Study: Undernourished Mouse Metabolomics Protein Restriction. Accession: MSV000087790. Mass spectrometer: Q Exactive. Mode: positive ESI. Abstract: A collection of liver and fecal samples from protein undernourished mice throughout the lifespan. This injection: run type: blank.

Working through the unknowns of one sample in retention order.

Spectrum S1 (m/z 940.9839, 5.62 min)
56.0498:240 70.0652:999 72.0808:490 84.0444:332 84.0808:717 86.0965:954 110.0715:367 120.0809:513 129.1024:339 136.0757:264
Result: Fragments with one fitting formula: 129.1024 C6H13N2O+, 120.0809 C8H10N+, 86.0965 C5H12N+, 84.0808 C5H10N+, 84.0444 C4H6NO+, 72.0808 C4H10N+, 70.0652 C4H8N+, 56.0498 C3H6N+. Formula: undetermined. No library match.

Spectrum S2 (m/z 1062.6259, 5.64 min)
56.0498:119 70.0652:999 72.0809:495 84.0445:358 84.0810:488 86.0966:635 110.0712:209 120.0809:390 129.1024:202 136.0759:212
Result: Fragments with one fitting formula: 136.0759 C8H10NO+, 129.1024 C6H13N2O+, 120.0809 C8H10N+, 86.0966 C5H12N+, 84.0810 C5H10N+, 84.0445 C4H6NO+, 72.0809 C4H10N+, 70.0652 C4H8N+, 56.0498 C3H6N+. Formula: undetermined. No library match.

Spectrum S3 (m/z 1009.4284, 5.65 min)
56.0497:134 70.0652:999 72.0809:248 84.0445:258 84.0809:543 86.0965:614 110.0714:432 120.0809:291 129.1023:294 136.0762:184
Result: Fragments with one fitting formula: 136.0762 C8H10NO+, 120.0809 C8H10N+, 86.0965 C5H12N+, 84.0809 C5H10N+, 84.0445 C4H6NO+, 72.0809 C4H10N+, 70.0652 C4H8N+, 56.0497 C3H6N+. Formula: undetermined. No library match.

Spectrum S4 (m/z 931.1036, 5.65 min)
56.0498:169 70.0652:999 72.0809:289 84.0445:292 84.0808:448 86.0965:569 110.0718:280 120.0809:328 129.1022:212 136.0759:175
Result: Fragments with one fitting formula: 136.0759 C8H10NO+, 120.0809 C8H10N+, 86.0965 C5H12N+, 84.0808 C5H10N+, 84.0445 C4H6NO+, 72.0809 C4H10N+, 70.0652 C4H8N+, 56.0498 C3H6N+. Formula: undetermined. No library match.

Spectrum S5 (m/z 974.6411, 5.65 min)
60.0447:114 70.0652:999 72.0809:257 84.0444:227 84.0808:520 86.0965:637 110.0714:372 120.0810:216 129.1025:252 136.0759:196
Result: Fragments with one fitting formula: 136.0759 C8H10NO+, 129.1025 C6H13N2O+, 120.0810 C8H10N+, 86.0965 C5H12N+, 84.0808 C5H10N+, 84.0444 C4H6NO+, 72.0809 C4H10N+, 70.0652 C4H8N+, 60.0447 C2H6NO+. Formula: undetermined. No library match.

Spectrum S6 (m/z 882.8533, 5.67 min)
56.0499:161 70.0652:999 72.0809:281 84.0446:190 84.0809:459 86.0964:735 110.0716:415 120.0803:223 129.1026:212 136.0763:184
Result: Fragments with one fitting formula: 136.0763 C8H10NO+, 129.1026 C6H13N2O+, 120.0803 C8H10N+, 86.0964 C5H12N+, 84.0809 C5H10N+, 84.0446 C4H6NO+, 72.0809 C4H10N+, 70.0652 C4H8N+, 56.0499 C3H6N+. Formula: undetermined. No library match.

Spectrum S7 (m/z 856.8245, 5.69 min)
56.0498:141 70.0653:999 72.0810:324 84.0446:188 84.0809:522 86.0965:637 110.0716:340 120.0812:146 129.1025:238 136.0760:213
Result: Fragments with one fitting formula: 136.0760 C8H10NO+, 129.1025 C6H13N2O+, 120.0812 C8H10N+, 86.0965 C5H12N+, 84.0809 C5H10N+, 84.0446 C4H6NO+, 72.0810 C4H10N+, 70.0653 C4H8N+, 56.0498 C3H6N+. Formula: undetermined. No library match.

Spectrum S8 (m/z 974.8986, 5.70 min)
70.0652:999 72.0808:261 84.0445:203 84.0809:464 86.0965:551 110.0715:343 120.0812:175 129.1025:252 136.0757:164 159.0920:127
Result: Fragments with one fitting formula: 159.0920 C10H11N2+, 129.1025 C6H13N2O+, 120.0812 C8H10N+, 86.0965 C5H12N+, 84.0809 C5H10N+, 84.0445 C4H6NO+, 72.0808 C4H10N+, 70.0652 C4H8N+. Formula: undetermined. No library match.

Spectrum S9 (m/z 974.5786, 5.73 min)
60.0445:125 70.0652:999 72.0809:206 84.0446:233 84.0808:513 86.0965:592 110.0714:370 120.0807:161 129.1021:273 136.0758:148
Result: Fragments with one fitting formula: 120.0807 C8H10N+, 86.0965 C5H12N+, 84.0808 C5H10N+, 84.0446 C4H6NO+, 72.0809 C4H10N+, 70.0652 C4H8N+, 60.0445 C2H6NO+. Formula: undetermined. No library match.

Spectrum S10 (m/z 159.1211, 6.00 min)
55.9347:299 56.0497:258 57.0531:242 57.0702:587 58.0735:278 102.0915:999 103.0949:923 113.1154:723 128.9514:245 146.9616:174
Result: Composition C8H16NO2+; not identified further. The selected precursor is its M+1 isotope peak.

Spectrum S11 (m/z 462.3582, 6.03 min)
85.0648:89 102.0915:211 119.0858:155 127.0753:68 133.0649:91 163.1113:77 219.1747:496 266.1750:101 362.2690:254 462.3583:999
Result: Ion C28H48NO4+, likely [M+H]+ of C28H47NO4; structure open.
Ranked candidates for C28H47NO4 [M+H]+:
  CCCCc1cc(CCC(=O)OCCN2C(C)(C)CC(O)CC2(C)C)cc(CCCC)c1O 0.21
  CC(C)(C)c1cc(CCC(=O)OCCN2C(C)(C)CC(O)CC2(C)C)cc(C(C)(C)C)c1O (in silico) 0.09
  CC(C)(C)c1cc(CCC(=O)OC2CC(C)(C)N(CCO)C(C)(C)C2)cc(C(C)(C)C)c1O 0.08
  not listed 0.62
Annotated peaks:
  462.3583 = C28H48NO4+ (precursor)
  362.2690 = C22H36NO3+
  266.1750 = C15H24NO3+
  219.1747 = C15H23O+
  163.1113 = C11H15O+
  133.0649 = C9H9O+
  127.0753 = C7H11O2+
  119.0858 = C9H11+
  102.0915 = C5H12NO+
  85.0648 = C5H9O+

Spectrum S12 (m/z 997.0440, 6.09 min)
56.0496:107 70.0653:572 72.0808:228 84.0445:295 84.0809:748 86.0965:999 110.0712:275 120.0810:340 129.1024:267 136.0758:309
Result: Fragments with one fitting formula: 129.1024 C6H13N2O+, 120.0810 C8H10N+, 86.0965 C5H12N+, 84.0809 C5H10N+, 84.0445 C4H6NO+, 72.0808 C4H10N+, 70.0653 C4H8N+, 56.0496 C3H6N+. Formula: undetermined. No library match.

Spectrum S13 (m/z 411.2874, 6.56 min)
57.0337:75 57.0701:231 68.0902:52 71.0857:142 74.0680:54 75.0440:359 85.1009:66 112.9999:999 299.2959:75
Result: [M+H]+ of C20H43O6P; a weak lead is mlpa(O-16:0), CCCCCCCCCCCCCCCCOCC(O)COP(=O)(O)OC or something close to it. Likely class: Glycerophospholipids.
Ranked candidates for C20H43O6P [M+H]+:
  mlpa(O-16:0), CCCCCCCCCCCCCCCCOCC(O)COP(=O)(O)OC 0.64
  not listed 0.36
Annotated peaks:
  299.2959 = C19H39O2+
  112.9999 = CH6O4P+
  85.1009 = C6H13+
  75.0440 = C3H7O2+
  71.0857 = C5H11+
  57.0701 = C4H9+
  57.0337 = C3H5O+

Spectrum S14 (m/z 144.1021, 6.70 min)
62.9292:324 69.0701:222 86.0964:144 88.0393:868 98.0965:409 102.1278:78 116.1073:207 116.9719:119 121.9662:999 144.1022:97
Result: Ion formula probably C7H14NO2+.
Annotated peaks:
  144.1022 = C7H14NO2+ (precursor)
  116.1073 = C6H14NO+ (loss of CO)
  98.0965 = C6H12N+ (loss of CH2O2)
  88.0393 = C3H6NO2+ (loss of C4H8)
  86.0964 = C5H12N+ (loss of C2H2O2)
  69.0701 = C5H9+ (loss of C2H5NO2)

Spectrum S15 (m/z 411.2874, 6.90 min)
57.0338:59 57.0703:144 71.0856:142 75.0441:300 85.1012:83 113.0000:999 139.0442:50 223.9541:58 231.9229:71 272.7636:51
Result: [M+H]+ of C20H43O6P; a weak lead is mlpa(O-16:0), CCCCCCCCCCCCCCCCOCC(O)COP(=O)(O)OC or something close to it. Likely class: Glycerophospholipids.
Ranked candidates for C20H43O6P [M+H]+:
  mlpa(O-16:0), CCCCCCCCCCCCCCCCOCC(O)COP(=O)(O)OC 0.63
  not listed 0.37
Annotated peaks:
  113.0000 = CH6O4P+
  85.1012 = C6H13+
  75.0441 = C3H7O2+
  71.0856 = C5H11+
  57.0703 = C4H9+
  57.0338 = C3H5O+
